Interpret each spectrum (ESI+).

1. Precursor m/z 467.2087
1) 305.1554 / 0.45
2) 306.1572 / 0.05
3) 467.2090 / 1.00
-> C18H36NaO12+; most likely C18H36O12 as [M+Na]+. No structure assigned. This scan alone may not settle the call. tR 125 s.
Ranked candidates for C18H36O12 [M+Na]+: OCCOCCOCCOCCOCCOCCOC1OC(CO)C(O)C(O)C1O (in silico) 0.11; none of these 0.89

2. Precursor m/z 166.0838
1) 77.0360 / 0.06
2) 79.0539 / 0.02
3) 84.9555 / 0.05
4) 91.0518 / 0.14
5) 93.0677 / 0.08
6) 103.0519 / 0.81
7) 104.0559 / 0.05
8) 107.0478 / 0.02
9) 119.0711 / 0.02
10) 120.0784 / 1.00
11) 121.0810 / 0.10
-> Mass differences fit CH2O2 to 120.0784, C2H5NO2 to 91.0518. tR 30 s.

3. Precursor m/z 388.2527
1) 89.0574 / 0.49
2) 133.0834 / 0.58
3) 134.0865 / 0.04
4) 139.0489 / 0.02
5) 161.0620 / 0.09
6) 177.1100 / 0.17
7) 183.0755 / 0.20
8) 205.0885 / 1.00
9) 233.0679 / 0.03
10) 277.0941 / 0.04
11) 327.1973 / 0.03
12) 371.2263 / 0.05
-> The ion is C16H38NO9+. This scan alone may not settle the call. Some main peaks are unassigned, so the spectrum may be mixed. tR 170 s.

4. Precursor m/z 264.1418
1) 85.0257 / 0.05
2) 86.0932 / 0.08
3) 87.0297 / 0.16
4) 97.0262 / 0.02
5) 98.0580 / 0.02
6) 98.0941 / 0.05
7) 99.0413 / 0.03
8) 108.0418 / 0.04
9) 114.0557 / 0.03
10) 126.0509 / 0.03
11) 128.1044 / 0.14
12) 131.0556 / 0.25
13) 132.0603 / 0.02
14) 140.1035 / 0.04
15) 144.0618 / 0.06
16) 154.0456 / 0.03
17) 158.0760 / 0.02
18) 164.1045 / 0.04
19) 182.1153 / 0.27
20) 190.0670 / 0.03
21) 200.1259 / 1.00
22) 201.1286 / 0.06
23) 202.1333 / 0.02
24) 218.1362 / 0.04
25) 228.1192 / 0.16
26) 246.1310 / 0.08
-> Mass differences fit 2 H2O to 228.1192, CH2O2 + H2O to 200.1259. tR 24 s.

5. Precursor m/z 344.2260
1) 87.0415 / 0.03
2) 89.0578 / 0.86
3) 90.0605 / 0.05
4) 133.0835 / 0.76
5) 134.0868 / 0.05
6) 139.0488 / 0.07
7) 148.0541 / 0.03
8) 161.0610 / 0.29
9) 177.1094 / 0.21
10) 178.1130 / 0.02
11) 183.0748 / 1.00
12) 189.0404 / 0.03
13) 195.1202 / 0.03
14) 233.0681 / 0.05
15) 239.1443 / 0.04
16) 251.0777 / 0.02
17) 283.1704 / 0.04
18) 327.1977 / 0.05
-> The ion is C14H34NO8+. This scan alone may not settle the call. Some main peaks are unassigned, so the spectrum may be mixed. tR 157 s.

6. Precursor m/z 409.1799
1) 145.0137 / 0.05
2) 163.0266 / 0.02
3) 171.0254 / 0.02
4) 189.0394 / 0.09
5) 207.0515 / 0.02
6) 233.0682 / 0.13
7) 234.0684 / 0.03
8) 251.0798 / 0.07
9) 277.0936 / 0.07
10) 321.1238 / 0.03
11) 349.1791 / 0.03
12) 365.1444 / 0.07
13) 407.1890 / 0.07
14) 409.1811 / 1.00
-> Ion formula probably C19H30NaO8+. This scan alone may not settle the call. tR 171 s.

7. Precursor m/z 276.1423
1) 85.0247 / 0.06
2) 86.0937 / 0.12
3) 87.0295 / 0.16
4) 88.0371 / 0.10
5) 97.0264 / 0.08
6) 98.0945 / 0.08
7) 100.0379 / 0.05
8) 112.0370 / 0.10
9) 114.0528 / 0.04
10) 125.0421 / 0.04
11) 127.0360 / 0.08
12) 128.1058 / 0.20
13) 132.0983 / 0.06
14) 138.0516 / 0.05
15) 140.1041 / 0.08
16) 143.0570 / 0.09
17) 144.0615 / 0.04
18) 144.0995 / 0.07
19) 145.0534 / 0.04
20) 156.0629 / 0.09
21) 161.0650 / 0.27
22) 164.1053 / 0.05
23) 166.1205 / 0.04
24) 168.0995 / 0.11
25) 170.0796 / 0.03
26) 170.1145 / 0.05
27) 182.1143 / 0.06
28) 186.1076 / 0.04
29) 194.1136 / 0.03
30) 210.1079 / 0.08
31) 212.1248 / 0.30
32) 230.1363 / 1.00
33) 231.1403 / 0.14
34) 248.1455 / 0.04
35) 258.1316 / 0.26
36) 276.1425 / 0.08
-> The ion is C12H22NO6+. This scan alone may not settle the call. tR 21 s.

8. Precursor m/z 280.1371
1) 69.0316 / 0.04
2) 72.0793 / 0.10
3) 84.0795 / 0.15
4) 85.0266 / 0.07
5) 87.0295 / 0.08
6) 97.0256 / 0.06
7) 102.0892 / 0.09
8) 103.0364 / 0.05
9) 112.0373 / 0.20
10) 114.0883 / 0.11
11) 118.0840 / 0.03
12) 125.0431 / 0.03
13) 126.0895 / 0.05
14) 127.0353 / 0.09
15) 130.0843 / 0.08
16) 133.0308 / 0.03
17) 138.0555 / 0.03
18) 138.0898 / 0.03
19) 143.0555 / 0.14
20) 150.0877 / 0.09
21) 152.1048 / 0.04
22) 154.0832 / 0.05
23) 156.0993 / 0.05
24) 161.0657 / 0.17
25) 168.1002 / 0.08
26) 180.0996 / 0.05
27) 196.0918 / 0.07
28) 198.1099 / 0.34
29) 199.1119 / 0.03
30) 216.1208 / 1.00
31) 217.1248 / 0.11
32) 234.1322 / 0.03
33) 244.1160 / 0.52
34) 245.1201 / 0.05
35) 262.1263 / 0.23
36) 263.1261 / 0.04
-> The ion is C11H22NO7+. This scan alone may not settle the call. tR 19 s.

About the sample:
Species: Homo sapiens
MS platform: maXis
Treatment: after probiotic supplement
Clinical group: pregnant
Method: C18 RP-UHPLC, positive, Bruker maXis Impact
Material: vaginal swab
Data set: Seed - Probiotic Supplement During Pregnancy
Repository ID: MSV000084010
